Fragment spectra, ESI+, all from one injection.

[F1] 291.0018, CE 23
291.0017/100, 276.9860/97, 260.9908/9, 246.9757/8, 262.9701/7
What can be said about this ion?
Likely inorganic or metal-containing ion. (p = 0.80). Elutes at 2.1 min.

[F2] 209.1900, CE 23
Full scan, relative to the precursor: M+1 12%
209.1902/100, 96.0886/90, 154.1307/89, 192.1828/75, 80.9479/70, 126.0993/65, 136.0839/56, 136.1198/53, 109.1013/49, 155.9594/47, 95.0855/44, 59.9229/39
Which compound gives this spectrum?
Composition C14H25O+; not identified further. A better scan would help confirm this. Much of the strong signal is not assigned to this ion. Elutes at 2.1 min.

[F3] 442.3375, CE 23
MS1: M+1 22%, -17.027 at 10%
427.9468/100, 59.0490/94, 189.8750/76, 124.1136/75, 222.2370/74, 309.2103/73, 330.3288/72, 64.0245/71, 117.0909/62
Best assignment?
Composition C21H48NO8+; not identified further. This ion alone may not settle the call. Much of the strong signal is not assigned to this ion. Elutes at 2.1 min.

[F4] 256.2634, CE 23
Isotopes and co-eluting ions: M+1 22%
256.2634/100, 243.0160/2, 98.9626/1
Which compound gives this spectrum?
Tentative composition C16H34NO+. A better scan would help confirm this. Elutes at 2.1 min.

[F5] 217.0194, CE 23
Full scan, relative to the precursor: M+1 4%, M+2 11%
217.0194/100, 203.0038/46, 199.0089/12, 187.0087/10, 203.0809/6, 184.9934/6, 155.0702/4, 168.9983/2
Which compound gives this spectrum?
Neutral losses: H2O to 199.0089, CH2O to 187.0087, CH4O to 184.9934. Tentative formulas, best first: C7H10N2O2PS+ 0.24. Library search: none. Elutes at 2.1 min.

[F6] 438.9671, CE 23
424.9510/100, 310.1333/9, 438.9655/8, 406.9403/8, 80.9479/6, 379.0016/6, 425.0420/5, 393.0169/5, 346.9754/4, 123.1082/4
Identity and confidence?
Likely inorganic or metal-containing ion. (p = 0.80) The spectrum may be mixed. Elutes at 2.1 min.

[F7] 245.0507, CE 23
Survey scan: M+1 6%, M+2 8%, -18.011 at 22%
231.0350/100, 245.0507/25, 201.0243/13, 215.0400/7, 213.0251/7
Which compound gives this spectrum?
Tentative formulas, best first: C10H14ClN2OS+ 0.44. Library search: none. Elutes at 2.1 min.

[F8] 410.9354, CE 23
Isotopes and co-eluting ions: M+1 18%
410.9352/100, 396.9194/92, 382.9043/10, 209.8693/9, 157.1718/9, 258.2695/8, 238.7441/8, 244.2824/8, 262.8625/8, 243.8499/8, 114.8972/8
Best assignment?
Likely inorganic or metal-containing ion. (p = 0.65). Elutes at 2.1 min.

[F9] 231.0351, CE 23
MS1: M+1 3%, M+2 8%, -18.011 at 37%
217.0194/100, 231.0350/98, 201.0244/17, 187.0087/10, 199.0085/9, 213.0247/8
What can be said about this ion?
Likely metal adduct ion. (p = 0.51). Elutes at 2.1 min.

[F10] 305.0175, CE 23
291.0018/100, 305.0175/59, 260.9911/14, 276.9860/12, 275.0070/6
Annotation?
Likely metal adduct ion. (p = 0.82). Elutes at 2.1 min.

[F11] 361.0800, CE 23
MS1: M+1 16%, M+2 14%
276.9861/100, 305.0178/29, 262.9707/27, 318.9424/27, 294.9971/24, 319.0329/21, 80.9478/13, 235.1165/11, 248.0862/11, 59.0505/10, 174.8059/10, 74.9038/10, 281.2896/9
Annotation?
Likely metal adduct ion. (p = 0.65). Elutes at 2.1 min.

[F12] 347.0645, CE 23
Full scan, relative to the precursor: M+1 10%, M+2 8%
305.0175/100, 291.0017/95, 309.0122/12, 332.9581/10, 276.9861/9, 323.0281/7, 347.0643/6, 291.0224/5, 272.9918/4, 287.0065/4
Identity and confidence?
Neutral losses: C3H6 to 305.0175, C4H8 to 291.0017. Tentative formulas, best first: C10H19O11S+ 0.16. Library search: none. Elutes at 2.1 min.

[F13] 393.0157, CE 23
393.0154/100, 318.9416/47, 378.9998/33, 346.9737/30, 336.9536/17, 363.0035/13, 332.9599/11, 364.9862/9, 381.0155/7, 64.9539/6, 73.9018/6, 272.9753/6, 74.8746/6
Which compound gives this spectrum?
Likely inorganic or metal-containing ion. (p = 0.80). Elutes at 2.1 min.

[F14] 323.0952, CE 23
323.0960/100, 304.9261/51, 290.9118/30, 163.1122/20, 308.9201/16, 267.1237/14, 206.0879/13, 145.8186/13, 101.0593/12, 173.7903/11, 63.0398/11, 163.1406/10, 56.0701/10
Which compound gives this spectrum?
No confident formula. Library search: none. The spectrum may be mixed. Elutes at 2.1 min.

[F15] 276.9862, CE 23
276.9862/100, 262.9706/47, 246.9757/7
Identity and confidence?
Likely inorganic or metal-containing ion. (p = 0.80). Elutes at 2.1 min.

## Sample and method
Sample origin: Homo sapiens
Mass spectrometer: Thermo Orbitrap Exploris 240
This injection: treatment: mock infection; strain: HFF-hTERT fibroblasts; material: cultured fibroblast cells; time: 72 hours post infection; infection status: Uninfected
Project: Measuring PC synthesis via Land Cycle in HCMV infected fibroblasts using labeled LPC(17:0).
